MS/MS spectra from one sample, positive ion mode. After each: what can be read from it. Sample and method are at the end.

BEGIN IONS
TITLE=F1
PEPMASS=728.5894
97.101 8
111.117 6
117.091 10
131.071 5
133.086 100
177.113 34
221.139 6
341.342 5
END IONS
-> Tentatively CCCCCCCCCCCCCCCCCCOCCOCCOCCOCCOCCOCCOCCOCCOCCOCCO or a related isomer (C38H78O11, [M+NH4]+). Likely class: Organooxygen compounds. (p = 0.62). Elutes at 11.9 min.
Peak formulas, by exact mass: 97.101 C7H13+ | 111.117 C8H15+ | 117.091 C6H13O2+ | 131.071 C6H11O3+ | 341.342 C22H45O2+
Chance of each structure for C38H78O11 [M+NH4]+: 0.62 CCCCCCCCCCCCCCCCCCOCCOCCOCCOCCOCCOCCOCCOCCOCCOCCO | 0.38 other

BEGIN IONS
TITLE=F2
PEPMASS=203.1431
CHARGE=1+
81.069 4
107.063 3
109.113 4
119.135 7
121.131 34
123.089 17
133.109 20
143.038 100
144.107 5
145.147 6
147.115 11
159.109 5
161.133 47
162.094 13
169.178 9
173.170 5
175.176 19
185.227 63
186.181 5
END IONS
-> Mass differences fit C2H2O to 161.133. Small ions: 161.133 C12H17+. No confident formula. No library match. Elutes at 14.2 min.

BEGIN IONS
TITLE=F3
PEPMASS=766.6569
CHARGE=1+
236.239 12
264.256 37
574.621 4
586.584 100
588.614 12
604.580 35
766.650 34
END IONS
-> Ion formula C46H88NO7+; adduct and structure open. A better scan would help confirm this. Elutes at 23.4 min.

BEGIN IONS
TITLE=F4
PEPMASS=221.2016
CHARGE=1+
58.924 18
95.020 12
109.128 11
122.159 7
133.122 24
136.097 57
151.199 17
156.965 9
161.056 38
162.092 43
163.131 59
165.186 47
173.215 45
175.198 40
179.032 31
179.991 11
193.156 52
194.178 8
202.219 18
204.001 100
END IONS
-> No confident formula. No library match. Elutes at 28.7 min.

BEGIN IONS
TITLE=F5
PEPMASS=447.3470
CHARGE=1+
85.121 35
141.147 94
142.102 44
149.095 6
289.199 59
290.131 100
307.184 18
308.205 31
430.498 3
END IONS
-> Tentative composition C28H47O4+. Some main peaks are unassigned, so the spectrum may be mixed. Elutes at 25.5 min.

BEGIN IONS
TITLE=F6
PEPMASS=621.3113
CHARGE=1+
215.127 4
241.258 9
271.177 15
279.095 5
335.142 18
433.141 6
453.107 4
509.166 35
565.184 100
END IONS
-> Ion formula C33H51O7P2+; adduct and structure open. A better scan would help confirm this. Some main peaks are unassigned, so the spectrum may be mixed. Elutes at 12.0 min.

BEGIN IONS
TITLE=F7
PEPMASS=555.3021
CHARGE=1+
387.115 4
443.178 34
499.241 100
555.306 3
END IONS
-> C36H44O3P+; most likely C36H43O3P as [M+H]+. No structure assigned. Likely class: Benzene and substituted derivatives. (p = 0.86). Elutes at 15.7 min.
Peak formulas, by exact mass: 387.115 C24H20O3P+ | 443.178 C28H28O3P+ | 499.241 C32H36O3P+ (C4H8 lost) | 555.306 C36H44O3P+ precursor

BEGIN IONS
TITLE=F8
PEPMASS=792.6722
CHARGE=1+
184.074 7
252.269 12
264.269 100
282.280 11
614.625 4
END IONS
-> Likely the lipid HexCer 42:2;O2 (C48H91NO8, [M+H-H2O]+). (p = 0.82). Elutes at 19.5 min.
Peak formulas, by exact mass: 252.269 C17H34N+ | 264.269 C18H34N+ | 282.280 C18H36NO+ | 614.625 C42H80NO+

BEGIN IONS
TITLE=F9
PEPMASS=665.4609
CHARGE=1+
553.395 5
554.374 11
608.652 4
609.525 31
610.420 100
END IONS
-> Ion formula C42H64O4P+; adduct and structure open. What was isolated is the M+2 isotope of that ion. Elutes at 21.1 min.

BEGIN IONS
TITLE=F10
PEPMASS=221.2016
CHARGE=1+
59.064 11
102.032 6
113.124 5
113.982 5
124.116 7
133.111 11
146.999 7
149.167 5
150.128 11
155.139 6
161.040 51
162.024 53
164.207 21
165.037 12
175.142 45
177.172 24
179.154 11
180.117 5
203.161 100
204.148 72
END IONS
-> Mass differences fit C3H6 to 179.154. Small ions: 150.128 C10H16N+. No confident formula. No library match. Elutes at 33.5 min.

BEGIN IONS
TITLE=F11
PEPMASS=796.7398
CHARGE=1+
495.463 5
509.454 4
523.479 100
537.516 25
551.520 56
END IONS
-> Ion formula C49H98NO6+; adduct and structure open. A better scan would help confirm this. Elutes at 27.6 min.

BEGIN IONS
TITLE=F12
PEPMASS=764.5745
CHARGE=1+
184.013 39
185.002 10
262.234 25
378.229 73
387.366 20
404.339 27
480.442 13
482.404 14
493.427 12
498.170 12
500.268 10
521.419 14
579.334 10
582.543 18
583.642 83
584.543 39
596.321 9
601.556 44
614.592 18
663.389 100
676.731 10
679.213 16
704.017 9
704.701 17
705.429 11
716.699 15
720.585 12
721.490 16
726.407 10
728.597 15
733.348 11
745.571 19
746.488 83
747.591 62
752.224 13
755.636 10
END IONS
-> Mass differences fit HCl to 728.597, CO2 to 720.585. No confident formula. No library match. Elutes at 21.0 min.

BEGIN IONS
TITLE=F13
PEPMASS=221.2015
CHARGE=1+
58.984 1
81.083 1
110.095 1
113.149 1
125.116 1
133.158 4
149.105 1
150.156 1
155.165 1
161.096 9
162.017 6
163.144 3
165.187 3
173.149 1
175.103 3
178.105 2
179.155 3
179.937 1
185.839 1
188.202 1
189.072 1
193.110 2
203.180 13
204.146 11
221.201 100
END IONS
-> Mass differences fit C3H6 to 179.155. No confident formula. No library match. Elutes at 31.1 min.

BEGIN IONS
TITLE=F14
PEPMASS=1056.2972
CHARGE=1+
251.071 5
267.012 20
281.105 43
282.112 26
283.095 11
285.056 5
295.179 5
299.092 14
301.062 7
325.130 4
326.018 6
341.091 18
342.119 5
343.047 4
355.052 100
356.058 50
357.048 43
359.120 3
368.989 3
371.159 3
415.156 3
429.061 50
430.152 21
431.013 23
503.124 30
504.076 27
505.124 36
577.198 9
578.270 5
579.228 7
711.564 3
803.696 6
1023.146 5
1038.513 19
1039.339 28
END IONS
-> Reads as siloxane background ion. A better scan would help confirm this. (p = 0.93). Elutes at 25.0 min.

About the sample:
Organism or sample type: Homo sapiens
MS platform: LTQ Velos ETD
Method: lipidomics LC-MS/MS positive mode
Clinical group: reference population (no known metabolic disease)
Material: cerebrospinal fluid
Study: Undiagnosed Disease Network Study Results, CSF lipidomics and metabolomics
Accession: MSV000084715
